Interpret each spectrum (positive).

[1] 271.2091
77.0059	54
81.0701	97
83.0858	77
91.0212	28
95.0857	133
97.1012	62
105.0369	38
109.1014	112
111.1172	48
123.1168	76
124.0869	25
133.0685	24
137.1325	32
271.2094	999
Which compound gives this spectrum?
Ion C16H31OS+, likely [M+H]+ of C16H30OS; structure open. RT 744 s.
Assigned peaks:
  77.0059 = C2H5OS+ (loss of C14H26)
  81.0701 = C6H9+ (loss of C10H22OS)
  83.0858 = C6H11+ (loss of C10H20OS)
  91.0212 = C3H7OS+ (loss of C13H24)
  95.0857 = C7H11+ (loss of C9H20OS)
  97.1012 = C7H13+ (loss of C9H18OS)
  105.0369 = C4H9OS+ (loss of C12H22)
  109.1014 = C8H13+ (loss of C8H18OS)
  111.1172 = C8H15+ (loss of C8H16OS)
  123.1168 = C9H15+ (loss of C7H16OS)
  133.0685 = C6H13OS+ (loss of C10H18)
  137.1325 = C10H17+ (loss of C6H14OS)
  271.2094 = C16H31OS+ precursor

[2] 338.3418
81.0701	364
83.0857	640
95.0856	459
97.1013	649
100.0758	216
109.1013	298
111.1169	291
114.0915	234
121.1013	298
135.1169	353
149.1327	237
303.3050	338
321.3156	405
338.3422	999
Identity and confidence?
Ion C22H44NO+, likely [M+H]+ of C22H43NO; structure open. Likely class: Fatty Acyls. RT 745 s.
Assigned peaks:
  81.0701 = C6H9+
  83.0857 = C6H11+
  95.0856 = C7H11+
  97.1013 = C7H13+
  100.0758 = C5H10NO+
  109.1013 = C8H13+
  111.1169 = C8H15+
  114.0915 = C6H12NO+
  121.1013 = C9H13+
  135.1169 = C10H15+
  149.1327 = C11H17+ (loss of C11H27NO)
  303.3050 = C22H39+ (loss of H2O + NH3)
  321.3156 = C22H41O+ (loss of NH3)
  338.3422 = C22H44NO+ precursor

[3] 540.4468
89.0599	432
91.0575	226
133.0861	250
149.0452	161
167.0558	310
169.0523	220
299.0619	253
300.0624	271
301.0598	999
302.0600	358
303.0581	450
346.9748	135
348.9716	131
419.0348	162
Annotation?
The ion is C28H62NO8+. This scan alone may not settle the call. Some main peaks are unassigned, so the spectrum may be mixed. RT 747 s.

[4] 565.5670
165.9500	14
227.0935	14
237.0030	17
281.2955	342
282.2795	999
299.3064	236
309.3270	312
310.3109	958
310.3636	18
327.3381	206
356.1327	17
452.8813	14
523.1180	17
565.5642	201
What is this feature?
Likely N-[2-(hexadecanoylamino)ethyl]octadecanamide, CCCCCCCCCCCCCCCCCC(=O)NCCNC(=O)CCCCCCCCCCCCCCC or a close isomer (C36H72N2O2, [M+H]+). Likely class: Fatty Acyls. RT 748 s.
Assigned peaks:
  281.2955 = C18H37N2+
  282.2795 = C18H36NO+
  299.3064 = C18H39N2O+
  309.3270 = C20H41N2+
  310.3109 = C20H40NO+
  327.3381 = C20H43N2O+
  565.5642 = C36H73N2O2+ precursor
Structure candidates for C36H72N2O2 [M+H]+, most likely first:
  73% N-[2-(hexadecanoylamino)ethyl]octadecanamide, CCCCCCCCCCCCCCCCCC(=O)NCCNC(=O)CCCCCCCCCCCCCCC
  27% none of these

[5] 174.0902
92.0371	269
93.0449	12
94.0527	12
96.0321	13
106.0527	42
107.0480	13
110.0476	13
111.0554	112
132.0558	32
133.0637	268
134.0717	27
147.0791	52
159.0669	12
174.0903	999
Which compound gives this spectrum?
Mass differences fit HCN to 147.0791. Fragments with one fitting formula: 134.0717 C7H8N3+, 132.0558 C7H6N3+. RT 752 s.

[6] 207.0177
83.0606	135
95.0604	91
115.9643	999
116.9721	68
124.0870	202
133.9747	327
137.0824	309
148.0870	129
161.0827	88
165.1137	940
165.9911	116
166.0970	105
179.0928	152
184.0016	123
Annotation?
Fragments with one fitting formula: 95.0604 C5H7N2+, 83.0606 C4H7N2+. RT 761 s.

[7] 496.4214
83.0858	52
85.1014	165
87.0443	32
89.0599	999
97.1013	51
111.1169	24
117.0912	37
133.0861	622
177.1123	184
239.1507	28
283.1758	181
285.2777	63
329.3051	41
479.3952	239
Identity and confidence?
Tentatively 3,6,9,12,15,18-Hexaoxadotriacontan-1-ol, CCCCCCCCCCCCCCOCCOCCOCCOCCOCCOCCO or a related isomer (C26H54O7, [M+NH4]+). Likely class: Organooxygen compounds. RT 762 s.
Assigned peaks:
  83.0858 = C6H11+
  85.1014 = C6H13+
  97.1013 = C7H13+
  283.1758 = C12H27O7+
  479.3952 = C26H55O7+ (loss of NH3)
Structure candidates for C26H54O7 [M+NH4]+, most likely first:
  36% 3,6,9,12,15,18-Hexaoxadotriacontan-1-ol, CCCCCCCCCCCCCCOCCOCCOCCOCCOCCOCCO
  64% none of these

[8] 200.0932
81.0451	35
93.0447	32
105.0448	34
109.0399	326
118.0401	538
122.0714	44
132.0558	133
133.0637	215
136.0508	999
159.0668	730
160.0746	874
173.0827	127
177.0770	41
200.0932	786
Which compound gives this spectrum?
The ion is C10H10N5+. RT 763 s.
Assigned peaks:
  118.0401 = C6H4N3+ (loss of C4H6N2)
  122.0714 = C6H8N3+ (loss of C4H2N2)
  132.0558 = C7H6N3+ (loss of C3H4N2)
  133.0637 = C7H7N3+•
  159.0668 = C8H7N4+ (loss of C2H3N)
  160.0746 = C8H8N4+•
  173.0827 = C9H9N4+ (loss of HCN)
  200.0932 = C10H10N5+ precursor

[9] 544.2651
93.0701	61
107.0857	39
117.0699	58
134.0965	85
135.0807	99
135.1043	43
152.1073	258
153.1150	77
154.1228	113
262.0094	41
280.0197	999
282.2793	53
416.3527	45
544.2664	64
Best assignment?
Fragments with one fitting formula: 154.1228 C9H16NO+, 152.1073 C9H14NO+, 135.0807 C9H11O+, 134.0965 C9H12N+, 117.0699 C9H9+, 93.0701 C7H9+. Candidate ion formulas, none certain: C28H38N3O8+ 0.09. RT 764 s.

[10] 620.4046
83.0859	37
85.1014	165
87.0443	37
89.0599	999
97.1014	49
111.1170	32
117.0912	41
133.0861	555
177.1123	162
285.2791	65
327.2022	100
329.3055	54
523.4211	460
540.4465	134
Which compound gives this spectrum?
Tentatively CCCCCCCCCCCCCCOCCOCCOCCOCCOCCOCCOCCOS(=O)(=O)O or a related isomer (C28H58O11S, [M+NH4]+). Likely class: Organic sulfuric acids and derivatives. RT 767 s.
Assigned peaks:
  85.1014 = C6H13+
  89.0599 = C4H9O2+
  97.1014 = C7H13+
  117.0912 = C6H13O2+
  133.0861 = C6H13O3+
  177.1123 = C8H17O4+
  285.2791 = C18H37O2+
  327.2022 = C14H31O8+
  329.3055 = C20H41O3+
  523.4211 = C28H59O8+ (loss of H3NO3S)
Structure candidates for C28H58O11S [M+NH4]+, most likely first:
  42% CCCCCCCCCCCCCCOCCOCCOCCOCCOCCOCCOCCOS(=O)(=O)O
  58% none of these

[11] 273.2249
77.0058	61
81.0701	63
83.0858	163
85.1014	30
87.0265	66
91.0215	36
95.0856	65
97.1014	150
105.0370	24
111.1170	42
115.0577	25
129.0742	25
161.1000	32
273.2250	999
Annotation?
Ion C16H33OS+, likely [M+H]+ of C16H32OS; structure open. RT 770 s.
Assigned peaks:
  77.0058 = C2H5OS+ (loss of C14H28)
  81.0701 = C6H9+ (loss of C10H24OS)
  83.0858 = C6H11+ (loss of C10H22OS)
  85.1014 = C6H13+ (loss of C10H20OS)
  87.0265 = C4H7S+ (loss of C12H26O)
  91.0215 = C3H7OS+ (loss of C13H26)
  95.0856 = C7H11+ (loss of C9H22OS)
  97.1014 = C7H13+ (loss of C9H20OS)
  105.0370 = C4H9OS+ (loss of C12H24)
  111.1170 = C8H15+ (loss of C8H18OS)
  115.0577 = C6H11S+ (loss of C10H22O)
  129.0742 = C7H13S+ (loss of C9H20O)
  161.1000 = C8H17OS+ (loss of C8H16)
  273.2250 = C16H33OS+ precursor

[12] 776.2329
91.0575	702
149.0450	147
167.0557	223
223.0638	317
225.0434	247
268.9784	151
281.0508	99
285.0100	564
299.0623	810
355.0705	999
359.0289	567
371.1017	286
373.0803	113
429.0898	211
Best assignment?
Reads as siloxane background ion. RT 773 s.

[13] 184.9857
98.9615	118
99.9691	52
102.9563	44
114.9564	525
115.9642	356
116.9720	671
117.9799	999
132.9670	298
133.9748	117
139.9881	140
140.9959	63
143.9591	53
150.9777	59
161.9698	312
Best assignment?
Reads as inorganic or metal-containing ion. RT 775 s.

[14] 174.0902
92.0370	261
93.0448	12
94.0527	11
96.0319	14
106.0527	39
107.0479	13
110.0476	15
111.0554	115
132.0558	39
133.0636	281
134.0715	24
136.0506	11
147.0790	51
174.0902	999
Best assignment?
Mass differences fit HCN to 147.0790. Fragments with one fitting formula: 134.0715 C7H8N3+, 132.0558 C7H6N3+. RT 777 s.

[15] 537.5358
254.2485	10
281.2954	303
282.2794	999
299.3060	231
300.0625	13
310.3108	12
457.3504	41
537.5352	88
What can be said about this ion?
Likely N-[2-(hexadecanoylamino)ethyl]hexadecanamide, CCCCCCCCCCCCCCCC(=O)NCCNC(=O)CCCCCCCCCCCCCCC or a close isomer (C34H68N2O2, [M+H]+). Likely class: Fatty Acyls. RT 781 s.
Assigned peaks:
  281.2954 = C18H37N2+
  282.2794 = C18H36NO+
  299.3060 = C18H39N2O+
  537.5352 = C34H69N2O2+ precursor
Structure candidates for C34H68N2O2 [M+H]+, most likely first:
  73% N-[2-(hexadecanoylamino)ethyl]hexadecanamide, CCCCCCCCCCCCCCCC(=O)NCCNC(=O)CCCCCCCCCCCCCCC
  4% 2-hexyl-N-[2-(2-hexyldecanoylamino)ethyl]decanamide, CCCCCCCCC(CCCCCC)C(=O)NCCNC(=O)C(CCCCCC)CCCCCCCC
  23% none of these

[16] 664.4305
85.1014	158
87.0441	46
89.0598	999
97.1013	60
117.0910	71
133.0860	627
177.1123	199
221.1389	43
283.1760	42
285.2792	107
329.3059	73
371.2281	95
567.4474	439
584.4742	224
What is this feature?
Tentatively CCCCCCCCCCCCCCOCCOCCOCCOCCOCCOCCOCCOCCOS(=O)(=O)O or a related isomer (C30H62O12S, [M+NH4]+). Likely class: Organic sulfuric acids and derivatives. RT 785 s.
Assigned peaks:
  85.1014 = C6H13+
  87.0441 = C4H7O2+
  89.0598 = C4H9O2+
  97.1013 = C7H13+
  117.0910 = C6H13O2+
  133.0860 = C6H13O3+
  177.1123 = C8H17O4+
  221.1389 = C10H21O5+
  283.1760 = C12H27O7+
  285.2792 = C18H37O2+
  329.3059 = C20H41O3+
  371.2281 = C16H35O9+
  567.4474 = C30H63O9+ (loss of H3NO3S)
Structure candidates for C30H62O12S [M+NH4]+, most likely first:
  40% CCCCCCCCCCCCCCOCCOCCOCCOCCOCCOCCOCCOCCOS(=O)(=O)O
  60% none of these

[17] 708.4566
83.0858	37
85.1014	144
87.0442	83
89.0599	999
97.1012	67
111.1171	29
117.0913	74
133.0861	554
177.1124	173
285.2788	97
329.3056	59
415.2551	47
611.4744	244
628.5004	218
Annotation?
Tentatively CCCCCCCCCCCCCCOCCOCCOCCOCCOCCOCCOCCOCCOCCOS(=O)(=O)O or a related isomer (C32H66O13S, [M+NH4]+). Likely class: Organic sulfuric acids and derivatives. RT 786 s.
Assigned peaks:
  85.1014 = C6H13+
  87.0442 = C4H7O2+
  89.0599 = C4H9O2+
  97.1012 = C7H13+
  117.0913 = C6H13O2+
  133.0861 = C6H13O3+
  177.1124 = C8H17O4+
  285.2788 = C18H37O2+
  329.3056 = C20H41O3+
  415.2551 = C18H39O10+
  611.4744 = C32H67O10+ (loss of H3NO3S)
Structure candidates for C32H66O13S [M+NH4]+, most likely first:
  31% CCCCCCCCCCCCCCOCCOCCOCCOCCOCCOCCOCCOCCOCCOS(=O)(=O)O
  69% none of these

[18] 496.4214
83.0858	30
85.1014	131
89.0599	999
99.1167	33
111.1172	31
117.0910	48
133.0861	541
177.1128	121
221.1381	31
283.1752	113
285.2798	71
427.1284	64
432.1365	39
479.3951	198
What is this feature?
Tentatively 3,6,9,12,15,18-Hexaoxadotriacontan-1-ol, CCCCCCCCCCCCCCOCCOCCOCCOCCOCCOCCO or a related isomer (C26H54O7, [M+NH4]+). Likely class: Organooxygen compounds. RT 788 s.
Assigned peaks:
  85.1014 = C6H13+
  117.0910 = C6H13O2+
  283.1752 = C12H27O7+
  479.3951 = C26H55O7+ (loss of NH3)
Structure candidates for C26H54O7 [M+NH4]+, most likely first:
  35% 3,6,9,12,15,18-Hexaoxadotriacontan-1-ol, CCCCCCCCCCCCCCOCCOCCOCCOCCOCCOCCO
  65% none of these

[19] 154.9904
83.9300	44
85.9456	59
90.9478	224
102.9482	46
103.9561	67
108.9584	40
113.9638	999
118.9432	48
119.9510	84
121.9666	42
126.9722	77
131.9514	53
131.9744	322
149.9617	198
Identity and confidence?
Reads as inorganic or metal-containing ion. RT 789 s.

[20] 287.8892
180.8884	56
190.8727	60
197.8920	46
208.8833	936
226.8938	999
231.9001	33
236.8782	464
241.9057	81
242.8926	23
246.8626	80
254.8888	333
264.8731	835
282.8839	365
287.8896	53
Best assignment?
Reads as inorganic or metal-containing ion. RT 790 s.

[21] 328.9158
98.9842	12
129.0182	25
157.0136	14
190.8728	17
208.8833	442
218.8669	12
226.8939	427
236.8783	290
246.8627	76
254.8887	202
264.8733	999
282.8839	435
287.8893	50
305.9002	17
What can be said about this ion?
Reads as inorganic or metal-containing ion. RT 790 s.

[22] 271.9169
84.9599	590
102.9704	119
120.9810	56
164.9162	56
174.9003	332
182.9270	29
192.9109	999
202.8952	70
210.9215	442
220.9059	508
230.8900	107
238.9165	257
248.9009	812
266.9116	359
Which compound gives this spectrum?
Reads as inorganic or metal-containing ion. RT 791 s.

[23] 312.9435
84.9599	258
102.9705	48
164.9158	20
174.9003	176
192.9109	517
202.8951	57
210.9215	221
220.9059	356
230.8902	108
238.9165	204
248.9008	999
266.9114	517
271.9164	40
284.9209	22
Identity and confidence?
Reads as inorganic or metal-containing ion. RT 792 s.

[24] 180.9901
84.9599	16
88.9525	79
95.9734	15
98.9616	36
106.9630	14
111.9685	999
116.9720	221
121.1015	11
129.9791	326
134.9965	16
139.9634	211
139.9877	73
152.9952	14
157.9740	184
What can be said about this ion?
Reads as inorganic or metal-containing ion. RT 792 s.

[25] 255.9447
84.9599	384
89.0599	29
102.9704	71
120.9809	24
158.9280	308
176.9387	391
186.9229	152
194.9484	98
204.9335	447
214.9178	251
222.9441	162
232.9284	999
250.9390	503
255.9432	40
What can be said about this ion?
Reads as inorganic or metal-containing ion. RT 792 s.

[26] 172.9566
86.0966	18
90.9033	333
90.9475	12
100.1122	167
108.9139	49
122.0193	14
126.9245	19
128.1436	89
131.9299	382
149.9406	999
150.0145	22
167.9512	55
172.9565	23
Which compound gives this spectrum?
Reads as inorganic or metal-containing ion. RT 793 s.

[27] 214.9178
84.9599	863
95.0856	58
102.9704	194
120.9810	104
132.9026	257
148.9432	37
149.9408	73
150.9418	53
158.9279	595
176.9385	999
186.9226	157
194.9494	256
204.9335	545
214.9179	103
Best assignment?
Reads as inorganic or metal-containing ion. RT 793 s.

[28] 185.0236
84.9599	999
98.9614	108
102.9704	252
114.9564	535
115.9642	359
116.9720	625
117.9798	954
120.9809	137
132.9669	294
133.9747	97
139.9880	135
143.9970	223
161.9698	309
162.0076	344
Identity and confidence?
Reads as inorganic or metal-containing ion. RT 794 s.

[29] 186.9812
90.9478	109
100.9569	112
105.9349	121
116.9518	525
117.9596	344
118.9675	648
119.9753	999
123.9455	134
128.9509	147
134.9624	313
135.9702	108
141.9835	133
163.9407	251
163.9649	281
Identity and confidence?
Reads as inorganic or metal-containing ion. RT 795 s.

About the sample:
Source given for the study: environmental samples
MS platform: Q Exactive
Study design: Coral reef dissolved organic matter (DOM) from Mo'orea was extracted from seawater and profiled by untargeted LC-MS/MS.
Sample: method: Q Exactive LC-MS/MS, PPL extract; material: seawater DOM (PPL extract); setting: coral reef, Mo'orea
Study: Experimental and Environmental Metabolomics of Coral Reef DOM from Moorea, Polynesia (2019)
